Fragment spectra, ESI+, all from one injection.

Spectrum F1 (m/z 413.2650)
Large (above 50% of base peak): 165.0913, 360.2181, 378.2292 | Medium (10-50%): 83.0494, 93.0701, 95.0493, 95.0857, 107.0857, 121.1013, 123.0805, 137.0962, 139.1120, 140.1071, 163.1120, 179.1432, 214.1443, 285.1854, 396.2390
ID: Likely formula C21H33NO6 ([M+NH4]+, ion C21H37N2O6+). RT 8.1 min.
Annotated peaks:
396.2390 C21H34NO6+
360.2181 C21H30NO4+
285.1854 C19H25O2+
214.1443 C11H20NO3+
179.1432 C12H19O+
165.0913 C10H13O2+
163.1120 C11H15O+
140.1071 C8H14NO+
139.1120 C9H15O+
137.0962 C9H13O+
123.0805 C8H11O+
121.1013 C9H13+
107.0857 C8H11+
95.0857 C7H11+
95.0493 C6H7O+
93.0701 C7H9+
83.0494 C5H7O+

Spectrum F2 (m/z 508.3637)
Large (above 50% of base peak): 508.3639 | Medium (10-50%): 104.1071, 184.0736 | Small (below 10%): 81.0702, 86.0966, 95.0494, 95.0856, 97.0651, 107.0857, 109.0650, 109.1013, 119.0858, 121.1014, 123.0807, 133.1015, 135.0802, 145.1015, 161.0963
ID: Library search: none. No formula scored well. By mass alone: 145.1015 C11H13+, 135.0802 C9H11O+, 133.1015 C10H13+, 123.0807 C8H11O+, 121.1014 C9H13+, 119.0858 C9H11+, 109.1013 C8H13+, 109.0650 C7H9O+, 107.0857 C8H11+, 104.1071 C5H14NO+, 97.0651 C6H9O+, 95.0856 C7H11+, 95.0494 C6H7O+, 86.0966 C5H12N+, 81.0702 C6H9+. Commonly read as 104.1071 (choline), though other structures fit. RT 8.0 min.

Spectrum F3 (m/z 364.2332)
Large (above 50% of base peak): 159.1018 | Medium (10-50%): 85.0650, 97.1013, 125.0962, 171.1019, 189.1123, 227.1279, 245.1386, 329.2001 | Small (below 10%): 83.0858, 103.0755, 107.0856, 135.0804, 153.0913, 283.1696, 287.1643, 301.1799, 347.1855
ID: Ion formula probably C17H34NO7+. RT 8.2 min.
Annotated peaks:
245.1386 C12H21O5+
189.1123 C9H17O4+
171.1019 C9H15O3+
159.1018 C8H15O3+
125.0962 C8H13O+
107.0856 C8H11+
103.0755 C5H11O2+
97.1013 C7H13+
85.0650 C5H9O+

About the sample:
Source given for the study: Ocean Environmental Samples
Instrument: Q Exactive
Run details: method: Q Exactive
Dataset: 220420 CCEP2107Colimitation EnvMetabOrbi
Keywords: Ocean
Accession: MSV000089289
